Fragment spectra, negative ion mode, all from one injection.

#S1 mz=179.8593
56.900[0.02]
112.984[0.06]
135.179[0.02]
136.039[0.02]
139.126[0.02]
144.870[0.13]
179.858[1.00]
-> Likely inorganic or metal-containing ion. The spectrum may be mixed. Observed at 1820 s. CE 21.5.

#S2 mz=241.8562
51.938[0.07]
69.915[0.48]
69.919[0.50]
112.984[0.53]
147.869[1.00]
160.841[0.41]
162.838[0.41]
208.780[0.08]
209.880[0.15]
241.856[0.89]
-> Likely inorganic or metal-containing ion. The spectrum may be mixed. Observed at 1820 s. CE 21.5.

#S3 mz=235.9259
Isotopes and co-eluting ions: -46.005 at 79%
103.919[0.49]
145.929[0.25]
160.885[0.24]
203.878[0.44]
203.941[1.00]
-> Likely inorganic or metal-containing ion. Observed at 1826 s. CE 21.5.

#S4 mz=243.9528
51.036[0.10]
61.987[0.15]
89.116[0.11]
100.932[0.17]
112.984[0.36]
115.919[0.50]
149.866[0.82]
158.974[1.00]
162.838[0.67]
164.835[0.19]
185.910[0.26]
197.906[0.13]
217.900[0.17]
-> Likely inorganic or metal-containing ion. The spectrum may be mixed. Observed at 1823 s. CE 21.5.

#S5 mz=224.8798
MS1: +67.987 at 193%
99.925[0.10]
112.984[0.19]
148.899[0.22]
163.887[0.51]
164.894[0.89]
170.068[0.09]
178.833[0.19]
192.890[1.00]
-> Likely inorganic or metal-containing ion. Observed at 1820 s. CE 21.5.

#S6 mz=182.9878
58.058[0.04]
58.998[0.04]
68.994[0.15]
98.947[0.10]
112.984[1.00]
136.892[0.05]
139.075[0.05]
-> Likely inorganic or metal-containing ion. This scan alone may not settle the call. The spectrum may be mixed. Observed at 1823 s. CE 21.5.

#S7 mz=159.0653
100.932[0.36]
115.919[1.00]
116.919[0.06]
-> Likely inorganic or metal-containing ion. The spectrum may be mixed. Observed at 1825 s. CE 21.5.

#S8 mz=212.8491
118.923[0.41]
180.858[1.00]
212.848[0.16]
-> Likely inorganic or metal-containing ion. The spectrum may be mixed. Observed at 1819 s. CE 21.5.

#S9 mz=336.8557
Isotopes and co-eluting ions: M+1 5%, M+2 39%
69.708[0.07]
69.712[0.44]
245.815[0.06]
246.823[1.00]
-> Likely inorganic or metal-containing ion. This scan alone may not settle the call. Observed at 1823 s. CE 21.5.

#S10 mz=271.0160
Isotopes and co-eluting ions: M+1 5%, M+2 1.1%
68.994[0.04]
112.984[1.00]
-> Likely inorganic or metal-containing ion. Observed at 1824 s. CE 21.5.

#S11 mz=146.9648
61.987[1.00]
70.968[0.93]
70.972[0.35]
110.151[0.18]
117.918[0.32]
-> Likely inorganic or metal-containing ion. Observed at 1822 s. CE 21.5.

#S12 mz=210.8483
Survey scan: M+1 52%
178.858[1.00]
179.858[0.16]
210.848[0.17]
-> Likely inorganic or metal-containing ion. Observed at 1825 s. CE 21.5.

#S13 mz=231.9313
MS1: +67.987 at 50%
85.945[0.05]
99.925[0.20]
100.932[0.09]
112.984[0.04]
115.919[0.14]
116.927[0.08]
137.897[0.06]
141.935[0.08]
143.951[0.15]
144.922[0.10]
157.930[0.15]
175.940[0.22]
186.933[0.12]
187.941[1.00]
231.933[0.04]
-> Likely inorganic or metal-containing ion. Observed at 1826 s. CE 21.5.

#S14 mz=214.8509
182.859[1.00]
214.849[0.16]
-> Likely inorganic or metal-containing ion. This scan alone may not settle the call. Observed at 1825 s. CE 21.5.

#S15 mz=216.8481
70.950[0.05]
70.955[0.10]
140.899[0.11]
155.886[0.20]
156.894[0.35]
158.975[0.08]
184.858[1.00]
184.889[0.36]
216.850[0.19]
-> Likely inorganic or metal-containing ion. The spectrum may be mixed. Observed at 1823 s. CE 21.5.

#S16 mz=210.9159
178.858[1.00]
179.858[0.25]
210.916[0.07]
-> Likely inorganic or metal-containing ion. The spectrum may be mixed. Observed at 1820 s. CE 21.5.

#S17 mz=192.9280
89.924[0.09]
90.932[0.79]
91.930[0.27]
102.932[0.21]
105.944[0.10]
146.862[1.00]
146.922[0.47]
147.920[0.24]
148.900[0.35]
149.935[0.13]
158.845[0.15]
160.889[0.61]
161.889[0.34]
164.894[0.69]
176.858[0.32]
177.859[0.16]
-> Likely inorganic or metal-containing ion. The spectrum may be mixed. Observed at 1819 s. CE 21.5.

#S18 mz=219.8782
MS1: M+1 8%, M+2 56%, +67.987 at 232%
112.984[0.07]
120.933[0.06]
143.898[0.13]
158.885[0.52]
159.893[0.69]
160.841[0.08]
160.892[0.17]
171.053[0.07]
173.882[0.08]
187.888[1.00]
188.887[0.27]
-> Likely inorganic or metal-containing ion. Observed at 1823 s. CE 21.5.

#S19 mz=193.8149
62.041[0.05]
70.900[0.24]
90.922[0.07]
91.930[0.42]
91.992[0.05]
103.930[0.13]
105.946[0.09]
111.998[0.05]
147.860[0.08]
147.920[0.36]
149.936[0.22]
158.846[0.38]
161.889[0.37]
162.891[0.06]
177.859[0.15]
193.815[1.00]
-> Likely inorganic or metal-containing ion. The spectrum may be mixed. Observed at 1822 s. CE 21.5.

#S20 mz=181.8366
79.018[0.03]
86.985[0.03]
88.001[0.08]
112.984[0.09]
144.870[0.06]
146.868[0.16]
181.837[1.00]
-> Likely inorganic or metal-containing ion. Observed at 1824 s. CE 21.5.

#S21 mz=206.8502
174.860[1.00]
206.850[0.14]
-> Likely inorganic or metal-containing ion. Observed at 1825 s. CE 21.5.

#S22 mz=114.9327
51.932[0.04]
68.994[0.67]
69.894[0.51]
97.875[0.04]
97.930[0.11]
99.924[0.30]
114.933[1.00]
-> Likely inorganic or metal-containing ion. This scan alone may not settle the call. The spectrum may be mixed. Observed at 1818 s. CE 21.5.

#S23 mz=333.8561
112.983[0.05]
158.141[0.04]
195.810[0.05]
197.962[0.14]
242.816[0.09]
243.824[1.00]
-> Likely inorganic or metal-containing ion. This scan alone may not settle the call. Observed at 1826 s. CE 21.5.

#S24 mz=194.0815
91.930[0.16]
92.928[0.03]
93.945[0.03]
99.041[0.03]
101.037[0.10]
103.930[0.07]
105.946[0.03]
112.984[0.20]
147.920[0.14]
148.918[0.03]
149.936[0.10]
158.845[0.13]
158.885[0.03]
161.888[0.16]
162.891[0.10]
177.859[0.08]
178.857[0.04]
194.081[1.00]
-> Likely inorganic or metal-containing ion. This scan alone may not settle the call. The spectrum may be mixed. Observed at 1826 s. CE 21.5.

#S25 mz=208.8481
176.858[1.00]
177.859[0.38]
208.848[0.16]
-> Likely inorganic or metal-containing ion. Observed at 1825 s. CE 21.5.

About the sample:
Sample origin: Solanum lycopersicum
Instrument: Thermo Q Exactive Plus Orbitrap
This injection: material: roots; extract: isopropanol/chloroform/methanol lipid extraction; treatment: control (no waterlogging); strain: Moneymaker; method: C30 reversed phase, negative mode; chromatography: Reversed phase; Thermo Accucore C30 (150 x 2.1mm,2.6um)
Data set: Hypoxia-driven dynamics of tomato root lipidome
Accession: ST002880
